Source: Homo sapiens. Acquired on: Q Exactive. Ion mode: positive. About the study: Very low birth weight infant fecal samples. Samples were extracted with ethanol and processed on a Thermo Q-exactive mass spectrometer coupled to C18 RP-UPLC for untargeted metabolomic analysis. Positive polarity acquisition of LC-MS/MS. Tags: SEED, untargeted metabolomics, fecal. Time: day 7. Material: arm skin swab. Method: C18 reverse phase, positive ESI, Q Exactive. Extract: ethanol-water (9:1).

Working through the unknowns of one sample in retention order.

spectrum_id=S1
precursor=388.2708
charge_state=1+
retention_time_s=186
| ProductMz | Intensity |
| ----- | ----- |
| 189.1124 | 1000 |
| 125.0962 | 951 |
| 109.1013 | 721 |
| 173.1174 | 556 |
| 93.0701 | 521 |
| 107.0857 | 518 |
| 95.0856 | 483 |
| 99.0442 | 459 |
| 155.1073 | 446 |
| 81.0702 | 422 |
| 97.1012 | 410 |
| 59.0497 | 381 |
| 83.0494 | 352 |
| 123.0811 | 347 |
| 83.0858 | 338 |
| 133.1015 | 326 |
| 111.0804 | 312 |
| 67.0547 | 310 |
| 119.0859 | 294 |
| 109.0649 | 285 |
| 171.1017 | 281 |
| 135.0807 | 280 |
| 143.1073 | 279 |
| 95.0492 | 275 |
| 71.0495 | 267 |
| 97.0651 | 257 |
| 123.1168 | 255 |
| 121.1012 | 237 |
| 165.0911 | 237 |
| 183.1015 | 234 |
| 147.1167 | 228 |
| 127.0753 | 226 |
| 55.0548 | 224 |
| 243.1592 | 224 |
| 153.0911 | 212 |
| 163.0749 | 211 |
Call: Best ion formula, uncertain: C20H38NO6+.
Peak assignments: m/z 55.0548 C4H7+; m/z 59.0497 C3H7O+; m/z 67.0547 C5H7+; m/z 71.0495 C4H7O+; m/z 81.0702 C6H9+; m/z 83.0494 C5H7O+; m/z 83.0858 C6H11+; m/z 93.0701 C7H9+; m/z 95.0492 C6H7O+; m/z 95.0856 C7H11+; m/z 97.0651 C6H9O+; m/z 97.1012 C7H13+; m/z 99.0442 C5H7O2+; m/z 107.0857 C8H11+; m/z 109.0649 C7H9O+; m/z 109.1013 C8H13+; m/z 111.0804 C7H11O+; m/z 119.0859 C9H11+; m/z 121.1012 C9H13+; m/z 123.0811 C8H11O+; m/z 123.1168 C9H15+; m/z 125.0962 C8H13O+; m/z 127.0753 C7H11O2+; m/z 133.1015 C10H13+; m/z 135.0807 C9H11O+; m/z 143.1073 C8H15O2+; m/z 147.1167 C11H15+; m/z 153.0911 C9H13O2+; m/z 155.1073 C9H15O2+; m/z 163.0749 C10H11O2+; m/z 165.0911 C10H13O2+; m/z 171.1017 C9H15O3+; m/z 173.1174 C9H17O3+; m/z 183.1015 C10H15O3+; m/z 189.1124 C9H17O4+; m/z 243.1592 C13H23O4+

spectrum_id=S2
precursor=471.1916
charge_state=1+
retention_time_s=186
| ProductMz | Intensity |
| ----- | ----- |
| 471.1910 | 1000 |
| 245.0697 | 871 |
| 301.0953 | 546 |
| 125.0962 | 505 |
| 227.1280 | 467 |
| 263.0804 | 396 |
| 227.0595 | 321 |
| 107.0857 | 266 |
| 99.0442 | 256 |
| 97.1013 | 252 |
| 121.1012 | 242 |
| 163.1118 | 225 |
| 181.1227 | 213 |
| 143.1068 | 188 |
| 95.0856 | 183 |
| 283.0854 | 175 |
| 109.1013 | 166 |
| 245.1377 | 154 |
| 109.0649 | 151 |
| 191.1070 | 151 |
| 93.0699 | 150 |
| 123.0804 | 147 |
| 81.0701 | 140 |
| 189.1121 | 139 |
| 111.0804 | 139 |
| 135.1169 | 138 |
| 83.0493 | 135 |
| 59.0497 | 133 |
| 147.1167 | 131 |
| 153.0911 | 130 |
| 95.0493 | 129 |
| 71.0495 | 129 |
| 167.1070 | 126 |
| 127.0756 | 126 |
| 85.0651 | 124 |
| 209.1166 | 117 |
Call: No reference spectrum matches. Formula: undetermined. By mass alone: 147.1167 C11H15+, 135.1169 C10H15+, 121.1012 C9H13+, 109.1013 C8H13+, 107.0857 C8H11+, 97.1013 C7H13+, 95.0856 C7H11+, 93.0699 C7H9+, 81.0701 C6H9+, 59.0497 C3H7O+.

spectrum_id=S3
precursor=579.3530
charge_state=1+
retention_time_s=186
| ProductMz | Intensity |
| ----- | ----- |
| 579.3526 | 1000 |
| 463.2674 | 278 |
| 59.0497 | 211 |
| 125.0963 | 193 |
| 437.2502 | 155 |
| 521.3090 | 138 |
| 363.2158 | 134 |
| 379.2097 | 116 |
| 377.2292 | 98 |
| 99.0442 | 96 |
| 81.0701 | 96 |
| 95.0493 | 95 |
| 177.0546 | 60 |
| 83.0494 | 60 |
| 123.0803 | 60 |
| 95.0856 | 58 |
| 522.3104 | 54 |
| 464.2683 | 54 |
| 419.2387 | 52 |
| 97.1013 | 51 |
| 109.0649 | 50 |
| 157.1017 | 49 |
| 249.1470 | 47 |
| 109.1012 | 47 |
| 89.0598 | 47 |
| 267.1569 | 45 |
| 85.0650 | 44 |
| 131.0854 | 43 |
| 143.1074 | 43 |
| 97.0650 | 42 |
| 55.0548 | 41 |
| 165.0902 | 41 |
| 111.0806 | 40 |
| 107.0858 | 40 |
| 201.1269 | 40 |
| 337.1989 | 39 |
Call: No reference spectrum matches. Formula: undetermined. By mass alone: 157.1017 C12H13+, 131.0854 C10H11+, 109.1012 C8H13+, 107.0858 C8H11+, 97.1013 C7H13+, 95.0856 C7H11+, 89.0598 C4H9O2+, 81.0701 C6H9+, 59.0497 C3H7O+, 55.0548 C4H7+. Often a marker: 89.0598 (polyethylene glycol unit); isomers are possible.

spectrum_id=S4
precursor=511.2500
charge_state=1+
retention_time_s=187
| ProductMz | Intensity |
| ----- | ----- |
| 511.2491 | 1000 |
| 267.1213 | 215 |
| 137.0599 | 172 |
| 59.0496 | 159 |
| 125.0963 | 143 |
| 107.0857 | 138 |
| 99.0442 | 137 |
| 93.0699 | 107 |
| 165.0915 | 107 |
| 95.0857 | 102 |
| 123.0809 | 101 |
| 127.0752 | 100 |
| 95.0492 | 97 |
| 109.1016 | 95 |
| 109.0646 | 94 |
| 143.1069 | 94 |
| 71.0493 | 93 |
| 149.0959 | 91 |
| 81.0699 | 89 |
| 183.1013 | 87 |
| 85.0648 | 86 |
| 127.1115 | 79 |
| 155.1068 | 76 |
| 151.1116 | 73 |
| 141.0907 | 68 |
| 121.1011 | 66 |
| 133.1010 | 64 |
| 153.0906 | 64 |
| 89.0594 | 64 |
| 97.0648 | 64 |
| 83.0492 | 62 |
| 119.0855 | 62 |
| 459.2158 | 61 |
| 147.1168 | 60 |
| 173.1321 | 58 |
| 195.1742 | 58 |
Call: Best ion formula, uncertain: C24H40NaO10+.
Peak assignments: m/z 59.0496 C3H7O+; m/z 71.0493 C4H7O+; m/z 81.0699 C6H9+; m/z 83.0492 C5H7O+; m/z 85.0648 C5H9O+; m/z 89.0594 C4H9O2+; m/z 93.0699 C7H9+; m/z 95.0492 C6H7O+; m/z 95.0857 C7H11+; m/z 97.0648 C6H9O+; m/z 99.0442 C5H7O2+; m/z 107.0857 C8H11+; m/z 109.0646 C7H9O+; m/z 109.1016 C8H13+; m/z 119.0855 C9H11+; m/z 121.1011 C9H13+; m/z 123.0809 C8H11O+; m/z 125.0963 C8H13O+; m/z 127.0752 C7H11O2+; m/z 127.1115 C8H15O+; m/z 133.1010 C10H13+; m/z 137.0599 C8H9O2+; m/z 141.0907 C8H13O2+; m/z 143.1069 C8H15O2+; m/z 147.1168 C11H15+; m/z 149.0959 C10H13O+; m/z 151.1116 C10H15O+; m/z 153.0906 C9H13O2+; m/z 155.1068 C9H15O2+; m/z 165.0915 C10H13O2+; m/z 173.1321 C13H17+; m/z 183.1013 C10H15O3+; m/z 195.1742 C13H23O+; m/z 511.2491 C24H40NaO10+ precursor

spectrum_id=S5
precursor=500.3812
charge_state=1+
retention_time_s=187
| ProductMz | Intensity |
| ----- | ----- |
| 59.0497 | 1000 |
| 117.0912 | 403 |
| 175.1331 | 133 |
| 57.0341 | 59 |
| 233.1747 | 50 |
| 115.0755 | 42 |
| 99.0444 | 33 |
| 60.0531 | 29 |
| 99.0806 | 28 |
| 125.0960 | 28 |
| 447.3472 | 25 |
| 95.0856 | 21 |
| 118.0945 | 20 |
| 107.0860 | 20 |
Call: Likely PPG (8), CC(O)COC(C)COC(C)COC(C)COC(C)COC(C)COC(C)COC(C)CO (C24H50O9, [M+NH4]+). Class: Organooxygen compounds.
Peak assignments: m/z 57.0341 C3H5O+; m/z 59.0497 C3H7O+; m/z 115.0755 C6H11O2+; m/z 117.0912 C6H13O2+; m/z 175.1331 C9H19O3+; m/z 233.1747 C12H25O4+
Chance of each structure for C24H50O9 [M+NH4]+: 0.71 PPG (8), CC(O)COC(C)COC(C)COC(C)COC(C)COC(C)COC(C)COC(C)CO; 0.06 CC(O)COC(C)COC(C)COC(C)COCC(C)OCC(C)OCC(C)OCC(C)O; 0.23 something else

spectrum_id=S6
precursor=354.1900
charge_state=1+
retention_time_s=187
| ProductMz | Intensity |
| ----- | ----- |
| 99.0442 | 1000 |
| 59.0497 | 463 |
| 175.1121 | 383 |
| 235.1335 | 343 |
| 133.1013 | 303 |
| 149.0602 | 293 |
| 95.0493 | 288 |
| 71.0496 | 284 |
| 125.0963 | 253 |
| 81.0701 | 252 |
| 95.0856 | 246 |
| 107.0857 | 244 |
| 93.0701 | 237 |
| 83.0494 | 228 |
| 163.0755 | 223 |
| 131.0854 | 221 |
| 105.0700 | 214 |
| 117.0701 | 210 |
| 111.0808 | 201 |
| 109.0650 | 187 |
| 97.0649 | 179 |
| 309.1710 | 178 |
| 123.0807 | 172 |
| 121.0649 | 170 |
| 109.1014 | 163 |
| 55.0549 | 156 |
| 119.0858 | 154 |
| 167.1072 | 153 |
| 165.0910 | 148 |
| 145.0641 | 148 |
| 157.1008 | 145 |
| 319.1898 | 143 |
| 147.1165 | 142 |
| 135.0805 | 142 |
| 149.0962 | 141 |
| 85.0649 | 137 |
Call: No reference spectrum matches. Candidate ion formulas, none certain: C18H28NO6+ (100% of fragment height). Under C18H28NO6+: fragments: 309.1710 C17H25O5+, 235.1335 C14H19O3+, 175.1121 C12H15O+, 167.1072 C10H15O2+, 165.0910 C10H13O2+, 163.0755 C10H11O2+, 157.1008 C12H13+, 149.0962 C10H13O+, 149.0602 C9H9O2+, 147.1165 C11H15+, 145.0641 C10H9O+, 135.0805 C9H11O+, 133.1013 C10H13+, 131.0854 C10H11+, 125.0963 C8H13O+, 123.0807 C8H11O+, 121.0649 C8H9O+, 119.0858 C9H11+, 117.0701 C9H9+, 111.0808 C7H11O+, 109.1014 C8H13+, 109.0650 C7H9O+, 107.0857 C8H11+, 105.0700 C8H9+, 99.0442 C5H7O2+, 97.0649 C6H9O+, 95.0856 C7H11+, 95.0493 C6H7O+, 93.0701 C7H9+, 85.0649 C5H9O+, 83.0494 C5H7O+, 81.0701 C6H9+, 71.0496 C4H7O+, 59.0497 C3H7O+, 55.0549 C4H7+.

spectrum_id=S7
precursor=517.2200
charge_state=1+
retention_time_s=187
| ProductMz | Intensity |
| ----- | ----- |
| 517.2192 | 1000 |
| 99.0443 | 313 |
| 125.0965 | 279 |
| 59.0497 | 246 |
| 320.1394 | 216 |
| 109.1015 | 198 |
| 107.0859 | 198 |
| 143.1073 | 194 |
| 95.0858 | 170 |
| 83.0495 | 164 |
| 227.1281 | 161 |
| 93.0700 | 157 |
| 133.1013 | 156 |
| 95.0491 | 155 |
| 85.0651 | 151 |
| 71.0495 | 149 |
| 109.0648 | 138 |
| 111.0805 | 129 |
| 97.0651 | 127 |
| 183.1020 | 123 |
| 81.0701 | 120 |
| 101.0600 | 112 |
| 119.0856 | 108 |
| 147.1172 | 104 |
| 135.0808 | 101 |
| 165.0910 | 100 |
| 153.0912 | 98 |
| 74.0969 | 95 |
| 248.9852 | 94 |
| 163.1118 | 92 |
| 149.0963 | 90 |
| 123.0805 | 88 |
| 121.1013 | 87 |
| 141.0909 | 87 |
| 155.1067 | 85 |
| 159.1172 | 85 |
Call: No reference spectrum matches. Formula: undetermined. By mass alone: 159.1172 C12H15+, 147.1172 C11H15+, 133.1013 C10H13+, 121.1013 C9H13+, 119.0856 C9H11+, 109.1015 C8H13+, 107.0859 C8H11+, 95.0858 C7H11+, 93.0700 C7H9+, 81.0701 C6H9+, 74.0969 C4H12N+, 59.0497 C3H7O+.

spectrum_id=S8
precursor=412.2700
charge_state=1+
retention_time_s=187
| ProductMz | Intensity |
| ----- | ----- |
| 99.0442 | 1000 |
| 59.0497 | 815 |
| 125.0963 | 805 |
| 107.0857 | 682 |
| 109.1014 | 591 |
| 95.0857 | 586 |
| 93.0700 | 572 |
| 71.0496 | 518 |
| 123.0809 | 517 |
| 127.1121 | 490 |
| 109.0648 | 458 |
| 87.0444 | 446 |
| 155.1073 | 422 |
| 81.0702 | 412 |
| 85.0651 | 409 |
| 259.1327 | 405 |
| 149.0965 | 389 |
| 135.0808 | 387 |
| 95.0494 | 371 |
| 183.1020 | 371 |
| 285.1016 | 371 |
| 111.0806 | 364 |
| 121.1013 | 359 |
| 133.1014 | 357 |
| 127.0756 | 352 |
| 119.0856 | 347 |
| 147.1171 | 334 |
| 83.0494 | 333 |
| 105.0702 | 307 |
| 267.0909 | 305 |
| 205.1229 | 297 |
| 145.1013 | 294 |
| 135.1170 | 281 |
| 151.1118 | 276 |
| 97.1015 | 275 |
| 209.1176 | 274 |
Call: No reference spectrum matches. Candidate ion formulas, none certain: C22H38NO6+ (91% of fragment height). By mass alone: 147.1171 C11H15+, 145.1013 C11H13+, 135.1170 C10H15+, 133.1014 C10H13+, 121.1013 C9H13+, 119.0856 C9H11+, 109.1014 C8H13+, 107.0857 C8H11+, 105.0702 C8H9+, 97.1015 C7H13+, 95.0857 C7H11+, 93.0700 C7H9+, 87.0444 C4H7O2+, 81.0702 C6H9+, 59.0497 C3H7O+.

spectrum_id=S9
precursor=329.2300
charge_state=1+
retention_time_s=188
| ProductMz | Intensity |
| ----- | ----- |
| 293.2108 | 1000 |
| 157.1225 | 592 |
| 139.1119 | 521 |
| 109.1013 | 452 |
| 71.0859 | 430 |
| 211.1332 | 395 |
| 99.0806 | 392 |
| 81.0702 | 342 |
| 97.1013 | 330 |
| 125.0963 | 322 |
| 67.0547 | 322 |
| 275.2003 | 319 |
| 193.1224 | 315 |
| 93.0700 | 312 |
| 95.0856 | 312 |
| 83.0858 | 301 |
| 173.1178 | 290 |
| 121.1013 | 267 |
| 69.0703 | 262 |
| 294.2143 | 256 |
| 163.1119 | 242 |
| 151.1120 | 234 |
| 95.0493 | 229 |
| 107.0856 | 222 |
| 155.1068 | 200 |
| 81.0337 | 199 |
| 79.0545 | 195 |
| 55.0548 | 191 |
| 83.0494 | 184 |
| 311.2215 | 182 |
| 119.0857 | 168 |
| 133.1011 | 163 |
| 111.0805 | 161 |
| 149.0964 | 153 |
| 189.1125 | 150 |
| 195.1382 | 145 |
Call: Ion C18H33O5+, likely [M+H]+ of C18H32O5; structure open.
Peak assignments: m/z 55.0548 C4H7+; m/z 67.0547 C5H7+; m/z 69.0703 C5H9+; m/z 71.0859 C5H11+; m/z 79.0545 C6H7+; m/z 81.0337 C5H5O+; m/z 81.0702 C6H9+; m/z 83.0494 C5H7O+; m/z 83.0858 C6H11+; m/z 93.0700 C7H9+; m/z 95.0493 C6H7O+; m/z 95.0856 C7H11+; m/z 97.1013 C7H13+; m/z 99.0806 C6H11O+; m/z 107.0856 C8H11+; m/z 109.1013 C8H13+; m/z 111.0805 C7H11O+; m/z 119.0857 C9H11+; m/z 121.1013 C9H13+; m/z 125.0963 C8H13O+; m/z 133.1011 C10H13+; m/z 139.1119 C9H15O+; m/z 149.0964 C10H13O+; m/z 151.1120 C10H15O+; m/z 155.1068 C9H15O2+; m/z 157.1225 C9H17O2+; m/z 163.1119 C11H15O+; m/z 173.1178 C9H17O3+; m/z 189.1125 C9H17O4+; m/z 195.1382 C12H19O2+; m/z 211.1332 C12H19O3+; m/z 275.2003 C18H27O2+ loss of 3 H2O; m/z 293.2108 C18H29O3+ loss of 2 H2O; m/z 311.2215 C18H31O4+ loss of H2O

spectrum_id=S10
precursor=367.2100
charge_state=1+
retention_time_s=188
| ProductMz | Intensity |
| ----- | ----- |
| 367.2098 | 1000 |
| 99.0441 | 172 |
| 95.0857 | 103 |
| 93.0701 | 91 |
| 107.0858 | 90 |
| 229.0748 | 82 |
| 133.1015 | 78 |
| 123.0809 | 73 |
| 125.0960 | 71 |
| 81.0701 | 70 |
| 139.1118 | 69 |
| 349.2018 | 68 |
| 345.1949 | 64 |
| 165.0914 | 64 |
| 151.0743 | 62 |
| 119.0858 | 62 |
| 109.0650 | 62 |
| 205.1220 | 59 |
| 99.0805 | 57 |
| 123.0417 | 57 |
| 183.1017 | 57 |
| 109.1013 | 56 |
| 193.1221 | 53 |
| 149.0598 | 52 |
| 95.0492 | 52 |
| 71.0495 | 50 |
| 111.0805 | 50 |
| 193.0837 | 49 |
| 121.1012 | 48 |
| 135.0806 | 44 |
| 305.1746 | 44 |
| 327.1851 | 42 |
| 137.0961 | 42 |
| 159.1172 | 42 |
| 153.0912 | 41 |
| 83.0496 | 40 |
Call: Ion C20H31O6+, likely [M+H]+ of C20H30O6; structure open. This scan alone may not settle the call.
Peak assignments: m/z 71.0495 C4H7O+; m/z 81.0701 C6H9+; m/z 83.0496 C5H7O+; m/z 93.0701 C7H9+; m/z 95.0492 C6H7O+; m/z 95.0857 C7H11+; m/z 99.0441 C5H7O2+; m/z 99.0805 C6H11O+; m/z 107.0858 C8H11+; m/z 109.0650 C7H9O+; m/z 109.1013 C8H13+; m/z 111.0805 C7H11O+; m/z 119.0858 C9H11+; m/z 121.1012 C9H13+; m/z 123.0809 C8H11O+; m/z 125.0960 C8H13O+; m/z 133.1015 C10H13+; m/z 135.0806 C9H11O+; m/z 137.0961 C9H13O+; m/z 139.1118 C9H15O+; m/z 149.0598 C9H9O2+; m/z 151.0743 C9H11O2+; m/z 153.0912 C9H13O2+; m/z 159.1172 C12H15+; m/z 165.0914 C10H13O2+; m/z 183.1017 C10H15O3+; m/z 193.1221 C12H17O2+; m/z 205.1220 C13H17O2+; m/z 305.1746 C18H25O4+ loss of C2H6O2; m/z 349.2018 C20H29O5+ loss of H2O; m/z 367.2098 C20H31O6+ precursor

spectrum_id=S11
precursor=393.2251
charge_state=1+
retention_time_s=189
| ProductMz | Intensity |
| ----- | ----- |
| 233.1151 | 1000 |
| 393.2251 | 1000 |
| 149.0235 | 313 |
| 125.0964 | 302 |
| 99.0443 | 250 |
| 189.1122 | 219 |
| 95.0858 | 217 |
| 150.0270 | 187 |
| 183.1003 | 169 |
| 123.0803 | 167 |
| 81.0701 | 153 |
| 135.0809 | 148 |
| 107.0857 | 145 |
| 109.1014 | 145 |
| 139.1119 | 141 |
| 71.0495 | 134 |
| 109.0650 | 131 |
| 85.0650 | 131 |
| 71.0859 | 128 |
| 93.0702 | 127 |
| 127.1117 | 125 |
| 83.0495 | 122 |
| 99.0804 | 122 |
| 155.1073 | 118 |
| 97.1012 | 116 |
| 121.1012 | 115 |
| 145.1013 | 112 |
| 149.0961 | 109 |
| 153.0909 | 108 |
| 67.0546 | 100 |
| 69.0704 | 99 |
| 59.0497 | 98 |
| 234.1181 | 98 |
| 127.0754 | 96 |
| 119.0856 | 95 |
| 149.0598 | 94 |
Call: Ion C20H34NaO6+, likely [M+Na]+ of C20H34O6; structure open. This scan alone may not settle the call.
Peak assignments: m/z 59.0497 C3H7O+; m/z 67.0546 C5H7+; m/z 69.0704 C5H9+; m/z 71.0495 C4H7O+; m/z 71.0859 C5H11+; m/z 81.0701 C6H9+; m/z 83.0495 C5H7O+; m/z 85.0650 C5H9O+; m/z 93.0702 C7H9+; m/z 95.0858 C7H11+; m/z 97.1012 C7H13+; m/z 99.0443 C5H7O2+; m/z 99.0804 C6H11O+; m/z 107.0857 C8H11+; m/z 109.0650 C7H9O+; m/z 109.1014 C8H13+; m/z 119.0856 C9H11+; m/z 121.1012 C9H13+; m/z 123.0803 C8H11O+; m/z 125.0964 C8H13O+; m/z 127.0754 C7H11O2+; m/z 127.1117 C8H15O+; m/z 135.0809 C9H11O+; m/z 139.1119 C9H15O+; m/z 145.1013 C11H13+; m/z 149.0235 C8H5O3+; m/z 149.0598 C9H9O2+; m/z 149.0961 C10H13O+; m/z 153.0909 C9H13O2+; m/z 155.1073 C9H15O2+; m/z 183.1003 C8H16NaO3+; m/z 189.1122 C9H17O4+; m/z 233.1151 C12H18NaO3+; m/z 393.2251 C20H34NaO6+ precursor

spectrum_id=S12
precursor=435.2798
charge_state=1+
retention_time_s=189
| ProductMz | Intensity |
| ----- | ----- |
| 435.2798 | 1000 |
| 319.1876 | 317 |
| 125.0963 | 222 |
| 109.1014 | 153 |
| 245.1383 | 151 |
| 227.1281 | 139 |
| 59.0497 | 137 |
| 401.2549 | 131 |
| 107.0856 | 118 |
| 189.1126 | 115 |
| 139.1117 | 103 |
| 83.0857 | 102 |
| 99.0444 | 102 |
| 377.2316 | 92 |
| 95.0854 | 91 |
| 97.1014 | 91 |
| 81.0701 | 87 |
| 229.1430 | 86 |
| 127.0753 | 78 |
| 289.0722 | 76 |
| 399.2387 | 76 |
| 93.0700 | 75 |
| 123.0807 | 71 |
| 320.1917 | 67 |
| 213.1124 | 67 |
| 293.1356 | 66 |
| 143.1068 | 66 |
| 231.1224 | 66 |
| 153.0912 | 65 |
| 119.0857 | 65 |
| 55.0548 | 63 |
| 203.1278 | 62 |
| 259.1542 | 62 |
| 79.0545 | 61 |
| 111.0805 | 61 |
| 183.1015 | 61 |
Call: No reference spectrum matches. Formula: undetermined. By mass alone: 119.0857 C9H11+, 109.1014 C8H13+, 107.0856 C8H11+, 97.1014 C7H13+, 95.0854 C7H11+, 93.0700 C7H9+, 83.0857 C6H11+, 81.0701 C6H9+, 79.0545 C6H7+, 59.0497 C3H7O+, 55.0548 C4H7+.

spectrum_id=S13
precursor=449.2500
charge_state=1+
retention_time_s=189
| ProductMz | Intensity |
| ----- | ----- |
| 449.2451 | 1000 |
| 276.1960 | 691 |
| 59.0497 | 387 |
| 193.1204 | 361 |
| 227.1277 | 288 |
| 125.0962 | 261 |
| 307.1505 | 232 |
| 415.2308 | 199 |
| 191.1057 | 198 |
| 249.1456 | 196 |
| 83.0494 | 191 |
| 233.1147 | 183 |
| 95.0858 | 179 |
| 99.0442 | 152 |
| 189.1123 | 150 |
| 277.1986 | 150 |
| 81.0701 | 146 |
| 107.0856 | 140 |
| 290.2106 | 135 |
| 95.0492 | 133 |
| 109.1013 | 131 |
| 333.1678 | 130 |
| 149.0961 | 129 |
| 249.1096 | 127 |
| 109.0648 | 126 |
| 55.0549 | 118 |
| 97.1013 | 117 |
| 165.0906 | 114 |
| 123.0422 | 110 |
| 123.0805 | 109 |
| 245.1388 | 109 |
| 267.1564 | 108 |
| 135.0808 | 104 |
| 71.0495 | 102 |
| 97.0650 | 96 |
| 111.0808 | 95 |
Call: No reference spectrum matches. Formula: undetermined. By mass alone: 109.1013 C8H13+, 107.0856 C8H11+, 97.1013 C7H13+, 95.0858 C7H11+, 81.0701 C6H9+, 59.0497 C3H7O+, 55.0549 C4H7+.

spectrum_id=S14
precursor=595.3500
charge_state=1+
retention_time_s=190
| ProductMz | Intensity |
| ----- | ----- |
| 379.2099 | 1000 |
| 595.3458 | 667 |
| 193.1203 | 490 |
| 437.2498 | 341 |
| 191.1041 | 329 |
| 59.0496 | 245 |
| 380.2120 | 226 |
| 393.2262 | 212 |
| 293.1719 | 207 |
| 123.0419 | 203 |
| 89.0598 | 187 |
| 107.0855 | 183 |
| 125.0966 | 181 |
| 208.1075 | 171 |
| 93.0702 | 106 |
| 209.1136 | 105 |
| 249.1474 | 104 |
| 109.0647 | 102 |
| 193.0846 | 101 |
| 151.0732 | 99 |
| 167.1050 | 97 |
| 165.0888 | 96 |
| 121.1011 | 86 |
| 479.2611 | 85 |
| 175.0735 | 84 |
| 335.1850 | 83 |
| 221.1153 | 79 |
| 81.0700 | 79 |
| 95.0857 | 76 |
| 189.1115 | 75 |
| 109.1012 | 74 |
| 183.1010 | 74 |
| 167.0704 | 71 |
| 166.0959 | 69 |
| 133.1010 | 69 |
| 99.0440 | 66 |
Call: Ion C30H52NaO10+, likely [M+Na]+ of C30H52O10; structure open.
Peak assignments: m/z 59.0496 C3H7O+; m/z 81.0700 C6H9+; m/z 89.0598 C4H9O2+; m/z 93.0702 C7H9+; m/z 95.0857 C7H11+; m/z 99.0440 C5H7O2+; m/z 107.0855 C8H11+; m/z 109.0647 C7H9O+; m/z 109.1012 C8H13+; m/z 121.1011 C9H13+; m/z 123.0419 C5H8NaO2+; m/z 125.0966 C8H13O+; m/z 133.1010 C10H13+; m/z 151.0732 C7H12NaO2+; m/z 165.0888 C8H14NaO2+; m/z 167.0704 C9H11O3+; m/z 167.1050 C8H16NaO2+; m/z 175.0735 C9H12NaO2+; m/z 183.1010 C10H15O3+; m/z 189.1115 C9H17O4+; m/z 191.1041 C10H16NaO2+; m/z 193.1203 C10H18NaO2+; m/z 209.1136 C10H18NaO3+; m/z 221.1153 C11H18NaO3+; m/z 293.1719 C15H26NaO4+; m/z 437.2498 C22H38NaO7+; m/z 479.2611 C24H40NaO8+; m/z 595.3458 C30H52NaO10+ precursor

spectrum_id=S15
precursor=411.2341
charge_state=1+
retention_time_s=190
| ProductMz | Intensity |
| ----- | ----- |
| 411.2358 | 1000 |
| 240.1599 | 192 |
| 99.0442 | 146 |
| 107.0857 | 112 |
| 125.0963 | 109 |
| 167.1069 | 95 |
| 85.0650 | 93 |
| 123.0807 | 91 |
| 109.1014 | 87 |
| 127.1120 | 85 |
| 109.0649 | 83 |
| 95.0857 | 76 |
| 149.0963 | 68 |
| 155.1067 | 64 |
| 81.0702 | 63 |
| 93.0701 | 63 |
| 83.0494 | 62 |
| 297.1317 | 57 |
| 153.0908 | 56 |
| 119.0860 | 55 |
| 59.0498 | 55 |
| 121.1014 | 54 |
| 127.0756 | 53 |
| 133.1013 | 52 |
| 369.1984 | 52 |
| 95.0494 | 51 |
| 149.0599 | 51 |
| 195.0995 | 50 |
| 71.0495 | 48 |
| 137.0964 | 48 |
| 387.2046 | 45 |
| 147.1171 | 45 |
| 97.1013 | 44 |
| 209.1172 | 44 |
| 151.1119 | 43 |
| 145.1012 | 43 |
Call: Best ion formula, uncertain: C22H35O7+. This scan alone may not settle the call.
Peak assignments: m/z 59.0498 C3H7O+; m/z 71.0495 C4H7O+; m/z 81.0702 C6H9+; m/z 83.0494 C5H7O+; m/z 85.0650 C5H9O+; m/z 93.0701 C7H9+; m/z 95.0494 C6H7O+; m/z 95.0857 C7H11+; m/z 97.1013 C7H13+; m/z 99.0442 C5H7O2+; m/z 107.0857 C8H11+; m/z 109.0649 C7H9O+; m/z 109.1014 C8H13+; m/z 119.0860 C9H11+; m/z 121.1014 C9H13+; m/z 123.0807 C8H11O+; m/z 125.0963 C8H13O+; m/z 127.0756 C7H11O2+; m/z 127.1120 C8H15O+; m/z 133.1013 C10H13+; m/z 137.0964 C9H13O+; m/z 145.1012 C11H13+; m/z 147.1171 C11H15+; m/z 149.0599 C9H9O2+; m/z 149.0963 C10H13O+; m/z 151.1119 C10H15O+; m/z 153.0908 C9H13O2+; m/z 155.1067 C9H15O2+; m/z 167.1069 C10H15O2+; m/z 209.1172 C12H17O3+; m/z 297.1317 C15H21O6+; m/z 411.2358 C22H35O7+ precursor

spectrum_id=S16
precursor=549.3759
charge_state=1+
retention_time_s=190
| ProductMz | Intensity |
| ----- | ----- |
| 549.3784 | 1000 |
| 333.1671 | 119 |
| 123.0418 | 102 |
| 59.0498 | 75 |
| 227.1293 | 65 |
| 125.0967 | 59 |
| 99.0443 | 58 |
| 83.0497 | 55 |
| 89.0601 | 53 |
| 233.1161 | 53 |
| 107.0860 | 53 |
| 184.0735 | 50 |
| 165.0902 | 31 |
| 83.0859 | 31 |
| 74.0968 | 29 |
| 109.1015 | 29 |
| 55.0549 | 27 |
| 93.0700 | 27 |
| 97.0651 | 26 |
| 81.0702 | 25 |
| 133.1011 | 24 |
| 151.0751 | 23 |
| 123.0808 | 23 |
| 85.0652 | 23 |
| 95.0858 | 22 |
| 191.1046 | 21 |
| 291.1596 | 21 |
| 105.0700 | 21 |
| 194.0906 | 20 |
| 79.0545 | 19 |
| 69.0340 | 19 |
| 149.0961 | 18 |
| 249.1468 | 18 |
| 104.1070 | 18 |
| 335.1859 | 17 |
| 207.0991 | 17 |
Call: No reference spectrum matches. Formula: undetermined. By mass alone: 133.1011 C10H13+, 109.1015 C8H13+, 107.0860 C8H11+, 105.0700 C8H9+, 104.1070 C5H14NO+, 95.0858 C7H11+, 93.0700 C7H9+, 89.0601 C4H9O2+, 83.0859 C6H11+, 81.0702 C6H9+, 79.0545 C6H7+, 74.0968 C4H12N+, 59.0498 C3H7O+, 55.0549 C4H7+. Often a marker: 89.0601 (polyethylene glycol unit); isomers are possible.
